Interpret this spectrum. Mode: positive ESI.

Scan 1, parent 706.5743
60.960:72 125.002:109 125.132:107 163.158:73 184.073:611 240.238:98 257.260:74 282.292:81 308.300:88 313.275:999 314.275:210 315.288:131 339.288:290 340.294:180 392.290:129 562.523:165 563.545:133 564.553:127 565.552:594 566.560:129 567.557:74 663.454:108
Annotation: Ion formula probably C39H81NO7P+. Eluted at 15.0 min.
Peak assignments: 125.132 C9H17+; 313.275 C19H37O3+; 315.288 C19H39O3+; 339.288 C21H39O3+; 392.290 C20H43NO4P+; 565.552 C37H73O3+

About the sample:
Mass spectrometer: maXis
Run details: method: aqueous extract, maXis; run type: blank
Title: Human dataset
Tags: Human, Gastrointestinal tract
